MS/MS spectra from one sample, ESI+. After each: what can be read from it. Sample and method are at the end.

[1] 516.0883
[97.0272, 48](C5H5O2+) [136.0607, 999](C5H6N5+) [137.0626, 98] [312.0491, 42] [330.0595, 45]
[344.0250, 30] [349.0621, 41] [362.0320, 40] [411.0173, 44] [415.0609, 75]
[429.0227, 120](C13H13N5O8P2+•) [447.0348, 71] [449.0306, 30] [502.0800, 62]
What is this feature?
[M+H]+ of C14H23N5O12P2; best candidate, uncertain: CC(O)C(O)COP(=O)(O)OP(=O)(O)OCC1OC(n2cnc3c(N)ncnc32)C(O)C1O. RT 48 s.
Ranked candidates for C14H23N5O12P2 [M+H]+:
- CC(O)C(O)COP(=O)(O)OP(=O)(O)OCC1OC(n2cnc3c(N)ncnc32)C(O)C1O: 0.50
- something else: 0.50

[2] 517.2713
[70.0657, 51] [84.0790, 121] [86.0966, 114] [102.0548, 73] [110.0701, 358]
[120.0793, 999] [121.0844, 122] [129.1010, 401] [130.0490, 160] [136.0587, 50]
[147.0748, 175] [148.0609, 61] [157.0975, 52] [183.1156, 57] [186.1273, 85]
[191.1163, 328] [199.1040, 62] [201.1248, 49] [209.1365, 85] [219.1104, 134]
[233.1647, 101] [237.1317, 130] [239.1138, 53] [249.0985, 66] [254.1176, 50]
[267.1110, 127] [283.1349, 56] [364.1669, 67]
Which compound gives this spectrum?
Small ions: 147.0748 C5H11N2O3+, 130.0490 C5H8NO3+, 120.0793 C8H10N+, 110.0701 C5H8N3+, 102.0548 C4H8NO2+, 86.0966 C5H12N+. Tentative formulas, best first: C19H41N4O12+ (score 0.11, explains 86%). RT 170 s.

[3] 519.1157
[70.0652, 96](C4H8N+) [84.0409, 60](C2H7NNaO+) [120.0793, 79](C8H10N+) [129.1022, 110](C6H13N2O+) [130.0493, 68](C5H8NO3+)
[136.0696, 72] [189.0317, 90] [194.0436, 106](C9H8NO4+) [199.1032, 56] [201.0655, 79]
[215.1013, 57](C9H15N2O4+) [270.0807, 55](C8H16NO9+) [278.0734, 71] [292.0558, 61] [297.0490, 180]
[304.0732, 510] [305.0709, 66] [315.0635, 141] [338.0967, 161] [387.1106, 86]
[400.1031, 64] [433.1184, 64](C18H22N2NaO9+ (loss of C2H2N2S)) [475.1254, 999](C19H24N4NaO7S+ (loss of CO2)) [476.1285, 311]
What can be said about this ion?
Ion C20H24N4NaO9S+, likely [M+Na]+ of C20H24N4O9S; structure open. Class: Carboxylic acids and derivatives. Another ion of the same compound would help confirm this. RT 177 s.

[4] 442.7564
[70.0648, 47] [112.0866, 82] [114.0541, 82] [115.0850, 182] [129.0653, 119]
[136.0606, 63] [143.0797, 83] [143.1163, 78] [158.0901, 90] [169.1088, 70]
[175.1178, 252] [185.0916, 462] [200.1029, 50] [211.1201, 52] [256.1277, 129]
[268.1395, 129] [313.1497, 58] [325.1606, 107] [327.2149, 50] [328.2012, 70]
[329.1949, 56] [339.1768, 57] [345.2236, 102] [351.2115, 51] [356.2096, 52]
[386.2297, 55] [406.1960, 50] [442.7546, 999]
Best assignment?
Small ions: 115.0850 C5H11N2O+, 114.0541 C5H8NO2+, 70.0648 C4H8N+. RT 147 s.

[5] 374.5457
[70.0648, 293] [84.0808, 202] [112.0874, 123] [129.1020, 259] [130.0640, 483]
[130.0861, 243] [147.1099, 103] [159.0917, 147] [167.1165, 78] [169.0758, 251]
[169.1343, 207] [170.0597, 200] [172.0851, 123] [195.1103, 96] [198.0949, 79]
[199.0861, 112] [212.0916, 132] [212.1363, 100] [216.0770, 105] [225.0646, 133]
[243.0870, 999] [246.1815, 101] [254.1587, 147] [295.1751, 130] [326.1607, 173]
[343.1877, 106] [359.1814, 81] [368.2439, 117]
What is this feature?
Small ions: 130.0861 C6H12NO2+, 130.0640 C9H8N+, 129.1020 C6H13N2O+, 84.0808 C5H10N+, 70.0648 C4H8N+. RT 168 s.

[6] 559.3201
[112.0858, 32](C5H10N3+) [114.0528, 18] [115.0851, 53](C5H11N2O+) [157.0973, 14] [185.0906, 78](C8H13N2O3+)
[186.0941, 14] [186.1241, 36] [202.1190, 16] [211.1180, 299](C9H15N4O2+) [212.1203, 32]
[219.1342, 35](C10H15N6+) [225.1714, 36] [282.1569, 15] [313.1976, 35] [324.1670, 52](C16H24N2O5+•)
[324.2039, 20](C20H26N3O+) [341.1918, 145] [342.1988, 20] [358.2094, 54](C20H28N3O3+) [359.2053, 25]
[426.2862, 51] [427.2900, 14] [454.2819, 24] [455.2774, 14](C17H39N6O8+) [472.2873, 42]
[497.3213, 16] [541.3087, 47](C23H41N8O7+ (loss of H2O)) [559.3203, 999](C23H43N8O8+ precursor)
Best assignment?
Ion C23H43N8O8+, likely [M+H]+ of C23H42N8O8; structure open. RT 140 s.

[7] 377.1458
[70.0648, 248](C4H8N+) [84.0813, 110](C5H10N+) [112.0849, 95] [120.0779, 74] [129.1024, 188](C6H13N2O+)
[130.0638, 384](C9H8N+) [130.0869, 142] [132.0792, 79](C9H10N+) [147.1077, 87] [159.0910, 152](C10H11N2+)
[169.0753, 312](C11H9N2+) [169.1344, 138] [170.0596, 235](C11H8NO+) [172.0843, 109] [195.1106, 82](C10H15N2O2+)
[199.0856, 131](C12H11N2O+) [200.0844, 72] [212.1417, 87](C15H18N+) [216.0731, 107](C8H12N2O5+•) [243.0870, 999](C12H11N4O2+)
[244.0913, 213] [246.1841, 81] [254.1662, 89] [273.1348, 81] [326.1617, 140]
[343.2339, 106] [359.1328, 83](C17H19N4O5+ (loss of H2O)) [377.1433, 307](C17H21N4O6+ precursor)
Best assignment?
[M+H]+ of C17H20N4O6; best candidate, uncertain: Riboflavin, Cc1cc2nc3c(=O)[nH]c(=O)nc-3n(CC(O)C(O)C(O)CO)c2cc1C. Class: Pteridines and derivatives. RT 168 s.
Ranked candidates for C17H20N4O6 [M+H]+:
- Riboflavin, Cc1cc2nc3c(=O)[nH]c(=O)nc-3n(CC(O)C(O)C(O)CO)c2cc1C: 0.58
- Cc1ccc2c(nc3c(=O)[nH]c(=O)nc-3n2CC(O)C(O)C(O)CO)c1C: 0.07
- Cc1cc2nc3[nH]c(=O)n(CC(O)C(O)C(O)CO)c(=O)c3nc2cc1C: 0.04
- something else: 0.31

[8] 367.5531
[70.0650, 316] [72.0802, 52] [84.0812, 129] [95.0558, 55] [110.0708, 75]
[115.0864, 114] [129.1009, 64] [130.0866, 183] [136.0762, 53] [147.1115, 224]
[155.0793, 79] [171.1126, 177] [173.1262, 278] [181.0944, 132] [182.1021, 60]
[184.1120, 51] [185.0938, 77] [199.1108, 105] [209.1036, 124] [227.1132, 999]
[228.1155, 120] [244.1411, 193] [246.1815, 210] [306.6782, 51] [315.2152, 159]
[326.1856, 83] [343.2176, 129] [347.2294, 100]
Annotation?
Small ions: 147.1115 C6H15N2O2+, 115.0864 C5H11N2O+, 84.0812 C5H10N+, 72.0802 C4H10N+, 70.0650 C4H8N+. RT 158 s.

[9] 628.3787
[86.0958, 19](C5H12N+) [114.0509, 14] [116.0724, 13] [158.0887, 11] [171.0747, 88](C7H11N2O3+)
[172.0802, 20] [175.1178, 117](C6H15N4O2+) [185.1284, 14](C9H17N2O2+) [185.1646, 36](C10H21N2O+) [213.1570, 13]
[214.1184, 75] [215.1217, 17] [242.1132, 284] [243.1173, 37] [257.1612, 46]
[258.1637, 12] [274.1905, 14](C16H24N3O+) [355.1954, 77](C16H27N4O5+) [356.2001, 13] [370.2450, 25]
[387.2715, 15] [441.2844, 10] [454.2662, 12] [498.3038, 9] [586.3557, 16](C26H48N7O8+ (loss of CH2N2))
[610.3605, 16](C27H48N9O7+ (loss of H2O)) [625.0414, 16] [628.3771, 999](C27H50N9O8+ precursor)
Best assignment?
Ion C27H50N9O8+, likely [M+H]+ of C27H49N9O8; structure open. Class: Carboxylic acids and derivatives. RT 181 s.

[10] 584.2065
[131.0451, 61](C4H7N2O3+) [147.0577, 330](C5H11N2OS+) [149.0737, 157](C5H13N2OS+) [177.0320, 161] [181.0452, 54]
[193.0431, 41] [209.0039, 35] [222.0696, 43] [231.0431, 361] [254.0615, 62]
[268.0774, 41] [288.0706, 46] [293.0992, 44] [296.0766, 49] [297.0761, 38]
[307.0894, 42] [308.0728, 44] [325.0991, 999] [326.1071, 121] [327.0976, 71]
[379.1116, 105] [391.1099, 40] [436.1341, 62] [437.1522, 134] [454.1412, 316](C15H28N5O7S2+)
[455.1496, 95](C17H31N2O8S2+) [509.1699, 53](C19H33N4O8S2+ (loss of C2H5NO2)) [566.1951, 216](C21H36N5O9S2+ (loss of H2O))
Best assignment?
Ion formula probably C21H38N5O10S2+. RT 106 s.

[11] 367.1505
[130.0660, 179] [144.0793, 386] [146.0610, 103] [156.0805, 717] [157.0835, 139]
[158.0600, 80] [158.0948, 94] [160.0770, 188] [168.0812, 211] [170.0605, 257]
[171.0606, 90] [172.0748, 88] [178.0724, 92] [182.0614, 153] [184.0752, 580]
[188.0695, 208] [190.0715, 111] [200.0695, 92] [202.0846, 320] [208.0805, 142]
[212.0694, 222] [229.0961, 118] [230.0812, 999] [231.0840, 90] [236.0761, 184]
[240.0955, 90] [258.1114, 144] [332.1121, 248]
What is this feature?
Neutral losses: H2O + NH3 to 332.1121. Small ions: 158.0948 C11H12N+, 156.0805 C11H10N+, 144.0793 C10H10N+. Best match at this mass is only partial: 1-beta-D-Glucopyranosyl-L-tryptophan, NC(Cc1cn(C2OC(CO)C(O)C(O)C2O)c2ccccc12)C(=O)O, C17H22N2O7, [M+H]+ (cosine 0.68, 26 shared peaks). RT 30 s.

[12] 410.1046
[84.0447, 107](C4H6NO+) [88.0223, 82] [130.0497, 999](C5H8NO3+) [131.0507, 84] [172.0583, 106]
[174.0205, 54](C6H8NO3S+) [191.0479, 208] [199.0474, 50]
Identity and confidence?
Ion formula probably C14H24N3O7S2+. Class: Carboxylic acids and derivatives. RT 134 s.
Ranked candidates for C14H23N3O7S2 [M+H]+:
- CSCSCC(NC(=O)CCC(NC(C)=O)C(=O)O)C(=O)NCC(=O)O (in silico): 0.12
- something else: 0.88

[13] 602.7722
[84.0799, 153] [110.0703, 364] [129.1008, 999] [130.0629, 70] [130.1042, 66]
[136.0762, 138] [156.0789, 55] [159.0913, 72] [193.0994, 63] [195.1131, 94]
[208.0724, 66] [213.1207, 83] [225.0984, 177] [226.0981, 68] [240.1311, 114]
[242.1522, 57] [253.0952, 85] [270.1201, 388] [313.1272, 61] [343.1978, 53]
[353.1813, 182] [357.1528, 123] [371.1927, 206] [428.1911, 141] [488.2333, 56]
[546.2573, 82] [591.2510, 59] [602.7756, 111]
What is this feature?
Small ions: 110.0703 C5H8N3+, 84.0799 C5H10N+. RT 171 s.

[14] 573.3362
[86.0961, 33](C5H12N+) [112.0873, 32] [113.0688, 16] [114.0539, 26](C5H8NO2+) [115.0869, 43](C5H11N2O+)
[120.0635, 14] [183.1496, 14] [185.0917, 82](C8H13N2O3+) [186.1237, 32] [202.1199, 15]
[208.1410, 16] [211.1184, 297](C9H15N4O2+) [212.1223, 46] [213.0864, 20] [225.1710, 42]
[233.1465, 48] [313.1982, 29] [324.1664, 71] [325.1729, 15] [341.1937, 109](C18H29O6+)
[342.1957, 32] [372.2238, 50] [373.2284, 19] [389.2519, 19] [426.2837, 23]
[437.2521, 19] [555.3265, 31] [573.3354, 999](C24H45N8O8+ precursor)
What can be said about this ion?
Ion C24H45N8O8+, likely [M+H]+ of C24H44N8O8; structure open. RT 170 s.

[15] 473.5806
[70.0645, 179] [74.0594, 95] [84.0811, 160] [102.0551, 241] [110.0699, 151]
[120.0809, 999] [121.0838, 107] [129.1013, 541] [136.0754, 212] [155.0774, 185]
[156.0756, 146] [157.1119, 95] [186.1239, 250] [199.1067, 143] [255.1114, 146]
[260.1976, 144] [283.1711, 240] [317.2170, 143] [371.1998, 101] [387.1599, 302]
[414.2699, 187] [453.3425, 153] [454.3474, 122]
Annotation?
Small ions: 156.0756 C6H10N3O2+, 136.0754 C8H10NO+, 120.0809 C8H10N+, 110.0699 C5H8N3+, 102.0551 C4H8NO2+, 84.0811 C5H10N+, 74.0594 C3H8NO+, 70.0645 C4H8N+. RT 199 s.

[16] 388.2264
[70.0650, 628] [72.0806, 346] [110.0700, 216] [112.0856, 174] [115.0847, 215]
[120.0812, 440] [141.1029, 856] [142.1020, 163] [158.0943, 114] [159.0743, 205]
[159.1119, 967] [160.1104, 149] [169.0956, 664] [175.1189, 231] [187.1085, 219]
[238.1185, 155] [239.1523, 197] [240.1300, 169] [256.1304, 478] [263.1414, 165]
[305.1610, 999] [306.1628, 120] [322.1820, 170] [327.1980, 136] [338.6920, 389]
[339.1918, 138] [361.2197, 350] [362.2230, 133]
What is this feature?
Small ions: 160.1104 C11H14N+, 112.0856 C5H10N3+, 110.0700 C5H8N3+, 72.0806 C4H10N+, 70.0650 C4H8N+. RT 183 s.

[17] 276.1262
[91.0539, 93](C7H7+) [93.0694, 371](C7H9+) [107.0495, 183](C7H7O+) [107.0847, 119](C8H11+) [117.0696, 212](C9H9+)
[121.0629, 223] [135.0788, 999](C9H11O+) [136.0855, 71] [145.0667, 51](C7H13OS+) [163.0753, 360](C10H11O2+)
[164.0773, 62] [181.0828, 62]
What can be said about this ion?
Ion formula probably C12H22NO4S+. RT 167 s.

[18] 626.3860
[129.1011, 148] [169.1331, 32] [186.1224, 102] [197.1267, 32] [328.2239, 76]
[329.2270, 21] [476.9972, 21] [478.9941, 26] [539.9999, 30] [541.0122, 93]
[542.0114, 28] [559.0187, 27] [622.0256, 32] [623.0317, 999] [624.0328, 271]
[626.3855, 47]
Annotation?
Ion C29H52N7O8+, likely [M+H]+ of C29H51N7O8; structure open. Some main peaks are unassigned, so the spectrum may be mixed. RT 185 s.

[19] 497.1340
[76.0212, 101](C2H6NS+) [84.0436, 52](C4H6NO+) [120.0428, 34] [130.0488, 999](C5H8NO3+) [131.0522, 70]
[142.0319, 91](C6H8NOS+) [143.0265, 27] [144.0102, 37] [145.0587, 37] [148.0381, 786](C8H6NO2+)
[149.0413, 76] [162.0212, 140](C5H8NO3S+) [170.0273, 75] [172.0599, 410](C7H10NO4+) [179.0487, 155](C13H7O+)
[187.0542, 31] [189.0321, 89] [229.0633, 95] [233.0575, 53] [233.0908, 28]
[245.0582, 70] [247.0744, 262] [248.0751, 37] [257.0597, 42] [275.0685, 310]
[276.0734, 70] [282.0891, 52](C12H16N3O3S+) [332.0891, 31]
What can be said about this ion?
Ion C20H25N4O9S+, likely [M+H]+ of C20H24N4O9S; structure open. Class: Carboxylic acids and derivatives. RT 176 s.
Ranked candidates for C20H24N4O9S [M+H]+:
- CC(=O)NC(CCC(=O)NC(CSC(=O)c1ccccc1NC=O)C(=O)NCC(=O)O)C(=O)O (in silico): 0.10
- something else: 0.90

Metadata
Species: Mus musculus
Acquired on: impact
Preparation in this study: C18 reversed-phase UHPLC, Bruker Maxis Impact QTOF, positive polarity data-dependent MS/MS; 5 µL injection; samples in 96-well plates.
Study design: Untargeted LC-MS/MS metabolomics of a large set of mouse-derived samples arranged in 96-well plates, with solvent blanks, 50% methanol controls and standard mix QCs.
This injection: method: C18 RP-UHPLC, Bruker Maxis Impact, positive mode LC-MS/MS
Tags: GNPS, Metabolomics, mus musculus
Repository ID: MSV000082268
